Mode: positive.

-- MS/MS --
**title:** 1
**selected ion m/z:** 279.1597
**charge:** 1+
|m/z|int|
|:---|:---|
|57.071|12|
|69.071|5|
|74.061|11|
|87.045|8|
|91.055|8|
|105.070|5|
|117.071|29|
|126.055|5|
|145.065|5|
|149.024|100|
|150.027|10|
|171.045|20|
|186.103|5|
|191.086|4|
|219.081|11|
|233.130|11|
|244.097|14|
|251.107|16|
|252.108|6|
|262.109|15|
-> Peaks explained: 149.024 C8H5O3+, 117.071 C9H9+, 105.070 C8H9+, 91.055 C7H7+, 87.045 C4H7O2+, 57.071 C4H9+. C16H23O4+; most likely C16H22O4 as [M+H]+. No structure assigned. Likely class: Benzene and substituted derivatives. (p = 0.79). Elutes at 581 s.

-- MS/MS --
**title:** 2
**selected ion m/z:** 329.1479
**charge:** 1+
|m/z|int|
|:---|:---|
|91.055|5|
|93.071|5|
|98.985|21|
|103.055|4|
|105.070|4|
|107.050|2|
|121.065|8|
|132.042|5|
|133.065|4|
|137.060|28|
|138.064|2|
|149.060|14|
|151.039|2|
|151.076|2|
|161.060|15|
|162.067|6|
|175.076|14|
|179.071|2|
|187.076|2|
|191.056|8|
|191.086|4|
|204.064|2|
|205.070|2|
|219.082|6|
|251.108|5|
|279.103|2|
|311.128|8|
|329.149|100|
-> Small ions: 121.065 C8H9O+, 105.070 C8H9+, 103.055 C8H7+, 93.071 C7H9+, 91.055 C7H7+. Commonly read as 91.055 (benzyl or tropylium), though other structures fit. Elutes at 582 s.

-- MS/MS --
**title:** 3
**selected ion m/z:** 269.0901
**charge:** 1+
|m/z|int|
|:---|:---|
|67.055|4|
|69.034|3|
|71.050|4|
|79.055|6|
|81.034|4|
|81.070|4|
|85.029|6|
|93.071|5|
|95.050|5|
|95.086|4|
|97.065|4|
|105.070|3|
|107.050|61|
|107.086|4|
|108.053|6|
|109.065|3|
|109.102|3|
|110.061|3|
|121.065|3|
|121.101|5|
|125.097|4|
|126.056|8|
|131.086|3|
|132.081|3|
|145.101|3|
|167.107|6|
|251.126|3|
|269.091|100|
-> Best ion formula, uncertain: C13H14N2NaO3+. This ion alone may not settle the call. (p = 0.68). Elutes at 582 s.

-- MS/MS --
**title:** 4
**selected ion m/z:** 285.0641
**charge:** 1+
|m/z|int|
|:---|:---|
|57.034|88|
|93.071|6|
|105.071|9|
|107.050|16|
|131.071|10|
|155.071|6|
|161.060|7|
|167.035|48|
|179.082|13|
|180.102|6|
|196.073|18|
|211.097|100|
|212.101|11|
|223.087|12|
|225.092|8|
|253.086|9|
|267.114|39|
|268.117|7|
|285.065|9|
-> Ion formula C13H14KN2O3+; adduct and structure open. This ion alone may not settle the call. Elutes at 583 s.

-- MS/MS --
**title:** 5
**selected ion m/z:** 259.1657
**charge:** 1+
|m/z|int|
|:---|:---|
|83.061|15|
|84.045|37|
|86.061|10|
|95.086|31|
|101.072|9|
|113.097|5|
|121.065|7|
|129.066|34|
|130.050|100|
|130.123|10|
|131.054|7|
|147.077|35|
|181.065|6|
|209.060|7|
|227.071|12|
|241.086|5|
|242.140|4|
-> Fragments: 130.050 C5H8NO3+, 84.045 C4H6NO+. Tentatively 4-methylhexanoylglutamine, CCC(C)CCC(=O)NC(CCC(N)=O)C(=O)O or a related isomer (C12H22N2O4, [M+H]+). Likely class: Carboxylic acids and derivatives. (p = 0.52). Elutes at 583 s.
Candidates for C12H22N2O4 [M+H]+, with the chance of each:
0.30 Gln-C7:0, CCCCCCC(=O)NC(CCC(N)=O)C(=O)O
0.14 4-methylhexanoylglutamine, CCC(C)CCC(=O)NC(CCC(N)=O)C(=O)O
0.04 CC(C)CCCC(=O)NC(CCC(N)=O)C(=O)O (in silico)
0.52 other

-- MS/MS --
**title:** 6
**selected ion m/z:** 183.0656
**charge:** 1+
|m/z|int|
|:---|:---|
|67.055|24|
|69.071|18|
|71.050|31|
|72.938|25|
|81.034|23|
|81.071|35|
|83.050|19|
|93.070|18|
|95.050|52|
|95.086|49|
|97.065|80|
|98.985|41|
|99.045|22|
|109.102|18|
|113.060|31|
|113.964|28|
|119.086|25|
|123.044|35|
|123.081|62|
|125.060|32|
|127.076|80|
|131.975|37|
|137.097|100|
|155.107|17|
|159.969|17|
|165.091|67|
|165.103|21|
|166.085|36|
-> Neutral losses: C2H4O2 to 123.044, C3H2O3 to 97.065. Main product ions: 127.076 C7H11O2+, 97.065 C6H9O+, 95.050 C6H7O+. C9H11O4+; most likely C9H10O4 as [M+H]+. No structure assigned. (p = 0.78). Elutes at 584 s.

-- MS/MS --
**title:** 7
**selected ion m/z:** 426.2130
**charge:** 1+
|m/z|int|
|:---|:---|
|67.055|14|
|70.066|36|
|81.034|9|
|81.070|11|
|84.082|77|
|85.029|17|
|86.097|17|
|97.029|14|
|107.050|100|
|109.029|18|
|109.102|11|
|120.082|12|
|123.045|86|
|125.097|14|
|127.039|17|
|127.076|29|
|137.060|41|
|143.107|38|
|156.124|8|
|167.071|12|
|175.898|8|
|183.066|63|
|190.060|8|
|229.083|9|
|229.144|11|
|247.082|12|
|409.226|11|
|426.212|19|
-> Peaks explained: 123.045 C7H7O2+, 107.050 C7H7O+, 84.082 C5H10N+. Best ion formula, uncertain: C21H32NO8+. (p = 0.51). Elutes at 584 s.

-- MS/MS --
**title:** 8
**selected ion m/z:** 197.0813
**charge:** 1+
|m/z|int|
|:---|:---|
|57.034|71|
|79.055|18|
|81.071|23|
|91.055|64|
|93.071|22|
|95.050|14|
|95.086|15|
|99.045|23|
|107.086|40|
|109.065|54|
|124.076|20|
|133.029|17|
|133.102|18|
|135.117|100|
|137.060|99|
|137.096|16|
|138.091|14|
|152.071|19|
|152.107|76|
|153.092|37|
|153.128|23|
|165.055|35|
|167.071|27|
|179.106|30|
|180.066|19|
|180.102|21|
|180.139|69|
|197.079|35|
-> Neutral losses: CH2O to 167.071, CH4O to 165.055, CO2 to 153.092, C2H4O2 to 137.060. Peaks explained: 153.092 C9H13O2+, 137.060 C8H9O2+, 109.065 C7H9O+, 107.086 C8H11+, 91.055 C7H7+, 57.034 C3H5O+. Ion formula C10H13O4+; adduct and structure open. (p = 1.00). Elutes at 585 s.

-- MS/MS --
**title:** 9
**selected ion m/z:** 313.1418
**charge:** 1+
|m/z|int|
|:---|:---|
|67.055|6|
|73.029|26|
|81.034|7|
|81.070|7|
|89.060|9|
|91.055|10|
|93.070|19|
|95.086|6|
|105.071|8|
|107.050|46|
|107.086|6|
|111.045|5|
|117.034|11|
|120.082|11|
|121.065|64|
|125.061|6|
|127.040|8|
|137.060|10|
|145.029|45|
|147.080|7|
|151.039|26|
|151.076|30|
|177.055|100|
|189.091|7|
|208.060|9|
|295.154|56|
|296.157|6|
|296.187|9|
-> Small ions: 151.039 C8H7O3+, 121.065 C8H9O+, 107.050 C7H7O+, 93.070 C7H9+, 73.029 C3H5O2+. Elutes at 585 s.

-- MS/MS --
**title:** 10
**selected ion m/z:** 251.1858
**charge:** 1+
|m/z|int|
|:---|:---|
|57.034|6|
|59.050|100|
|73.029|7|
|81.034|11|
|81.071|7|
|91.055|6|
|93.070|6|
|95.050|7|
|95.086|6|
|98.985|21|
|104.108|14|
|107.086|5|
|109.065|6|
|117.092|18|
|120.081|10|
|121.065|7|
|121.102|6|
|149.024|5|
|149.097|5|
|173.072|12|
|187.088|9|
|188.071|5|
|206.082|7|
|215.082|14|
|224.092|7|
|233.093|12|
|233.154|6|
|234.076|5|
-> Main product ions: 117.092 C6H13O2+, 81.071 C6H9+, 81.034 C5H5O+, 59.050 C3H7O+. Tentatively Tetrapropylene glycol, CC(O)COC(C)COC(C)COC(C)CO (C12H26O5, [M+H]+). (p = 0.68). Elutes at 585 s.
Candidates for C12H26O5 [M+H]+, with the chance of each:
0.68 Tetrapropylene glycol, CC(O)COC(C)COC(C)COC(C)CO
0.04 CC(O)COC(C)COCC(C)OCC(C)O
0.28 other

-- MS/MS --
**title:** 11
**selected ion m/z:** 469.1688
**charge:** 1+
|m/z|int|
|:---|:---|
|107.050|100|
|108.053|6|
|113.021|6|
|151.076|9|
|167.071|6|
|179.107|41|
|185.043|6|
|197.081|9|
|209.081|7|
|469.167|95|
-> Small ions: 107.050 C7H7O+. Elutes at 586 s.

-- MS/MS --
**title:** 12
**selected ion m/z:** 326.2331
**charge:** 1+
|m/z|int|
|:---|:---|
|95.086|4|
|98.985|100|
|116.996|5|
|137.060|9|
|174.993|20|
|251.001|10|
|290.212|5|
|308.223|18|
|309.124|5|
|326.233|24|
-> Neutral losses: H2O to 308.223. Assigned ions: 308.223 C18H30NO3+, 137.060 C8H9O2+. C18H32NO4+; most likely C18H31NO4 as [M+H]+. No structure assigned. Some main peaks are unassigned, so the spectrum may be mixed. Elutes at 586 s.

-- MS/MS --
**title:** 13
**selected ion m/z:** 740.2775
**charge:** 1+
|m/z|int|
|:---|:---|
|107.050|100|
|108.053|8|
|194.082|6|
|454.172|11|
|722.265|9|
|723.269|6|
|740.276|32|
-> Assigned ions: 454.172 C21H28NO10+, 194.082 C10H12NO3+, 107.050 C7H7O+. Best ion formula, uncertain: C34H46NO17+. (p = 0.65). Elutes at 586 s.

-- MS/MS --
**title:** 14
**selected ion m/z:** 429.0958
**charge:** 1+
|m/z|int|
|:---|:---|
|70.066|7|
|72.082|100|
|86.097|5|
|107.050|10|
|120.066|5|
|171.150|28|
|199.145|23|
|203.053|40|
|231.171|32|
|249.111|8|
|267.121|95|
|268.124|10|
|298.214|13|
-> Small ions: 171.150 C9H19N2O+, 107.050 C7H7O+, 70.066 C4H8N+. Elutes at 587 s.

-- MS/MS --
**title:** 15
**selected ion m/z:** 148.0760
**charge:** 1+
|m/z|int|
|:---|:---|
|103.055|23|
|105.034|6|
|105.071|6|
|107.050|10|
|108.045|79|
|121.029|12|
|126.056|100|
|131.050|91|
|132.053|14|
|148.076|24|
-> Neutral losses: NH3 to 131.050, CH3NO to 103.055. Fragment formulas: 131.050 C9H7O+, 108.045 C6H6NO+, 107.050 C7H7O+, 103.055 C8H7+. Ion formula C9H10NO+; adduct and structure open. (p = 0.97). Elutes at 588 s.
Candidates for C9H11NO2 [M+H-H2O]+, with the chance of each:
0.21 2-ethoxybenzamide, CCOc1ccccc1C(N)=O
0.79 other

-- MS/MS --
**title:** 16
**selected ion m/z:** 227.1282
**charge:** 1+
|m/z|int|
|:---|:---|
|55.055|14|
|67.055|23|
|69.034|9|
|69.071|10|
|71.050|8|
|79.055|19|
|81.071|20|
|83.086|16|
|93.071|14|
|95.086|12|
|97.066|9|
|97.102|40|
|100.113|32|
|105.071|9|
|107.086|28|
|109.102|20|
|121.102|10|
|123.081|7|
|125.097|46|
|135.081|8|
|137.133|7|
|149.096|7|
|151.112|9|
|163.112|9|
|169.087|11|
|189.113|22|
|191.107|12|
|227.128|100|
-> Neutral losses: 2 H2O to 191.107, CH2O2 + H2O to 163.112, C5H8O4 to 95.086, C6H10O4 to 81.071. Main product ions: 125.097 C8H13O+, 107.086 C8H11+, 97.102 C7H13+, 67.055 C5H7+. C12H19O4+; most likely C12H18O4 as [M+H]+. No structure assigned. (p = 0.81). Elutes at 588 s.

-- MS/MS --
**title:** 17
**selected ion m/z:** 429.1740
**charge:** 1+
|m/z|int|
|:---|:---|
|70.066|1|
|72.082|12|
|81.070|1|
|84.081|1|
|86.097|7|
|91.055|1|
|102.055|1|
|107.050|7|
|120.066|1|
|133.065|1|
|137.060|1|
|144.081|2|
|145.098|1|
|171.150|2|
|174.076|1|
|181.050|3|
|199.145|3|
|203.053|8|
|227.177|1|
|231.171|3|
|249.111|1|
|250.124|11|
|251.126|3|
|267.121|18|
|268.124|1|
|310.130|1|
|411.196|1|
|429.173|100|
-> Neutral losses: C6H10O5 to 267.121. Small ions: 171.150 C9H19N2O+, 107.050 C7H7O+, 86.097 C5H12N+, 84.081 C5H10N+, 70.066 C4H8N+. Commonly read as 86.097 (leucine or isoleucine immonium), though other structures fit. Elutes at 589 s.

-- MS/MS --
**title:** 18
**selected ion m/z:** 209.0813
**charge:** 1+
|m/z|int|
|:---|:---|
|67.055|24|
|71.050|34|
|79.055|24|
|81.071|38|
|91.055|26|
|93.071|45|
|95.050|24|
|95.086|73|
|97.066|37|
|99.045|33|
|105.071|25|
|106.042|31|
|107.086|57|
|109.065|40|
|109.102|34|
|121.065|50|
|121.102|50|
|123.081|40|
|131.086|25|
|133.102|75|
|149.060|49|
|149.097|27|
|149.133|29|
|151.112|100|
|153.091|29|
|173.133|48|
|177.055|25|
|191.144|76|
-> Neutral losses: CH4O to 177.055, C2H4O2 to 149.060, C3H2O3 to 123.081. Fragment formulas: 149.060 C9H9O2+, 121.102 C9H13+, 121.065 C8H9O+, 107.086 C8H11+, 95.086 C7H11+, 93.071 C7H9+. Ion formula C11H13O4+; adduct and structure open. (p = 1.00). Elutes at 589 s.

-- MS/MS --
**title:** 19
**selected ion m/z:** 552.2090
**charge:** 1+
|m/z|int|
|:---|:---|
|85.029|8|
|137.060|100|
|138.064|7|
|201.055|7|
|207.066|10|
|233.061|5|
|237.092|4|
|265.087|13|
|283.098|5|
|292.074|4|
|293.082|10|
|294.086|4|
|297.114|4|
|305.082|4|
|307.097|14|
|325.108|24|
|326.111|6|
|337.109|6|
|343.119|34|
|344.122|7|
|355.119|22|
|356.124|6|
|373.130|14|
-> Peaks explained: 373.130 C20H21O7+, 355.119 C20H19O6+, 343.119 C19H19O6+, 325.108 C19H17O5+, 265.087 C17H13O3+, 137.060 C8H9O2+. Tentatively Aegineoside, COc1cc(C2Oc3c(OC)cc(C=CC(=O)O)cc3C2CO)ccc1OC1OC(CO)C(O)C(O)C1O or a related isomer (C26H30O12, [M+NH4]+). Likely class: 2-arylbenzofuran flavonoids. (p = 0.51). Elutes at 589 s.

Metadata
Source: Cyrtopodium glutiniferum
Acquired on: Q Exactive Plus
Preparation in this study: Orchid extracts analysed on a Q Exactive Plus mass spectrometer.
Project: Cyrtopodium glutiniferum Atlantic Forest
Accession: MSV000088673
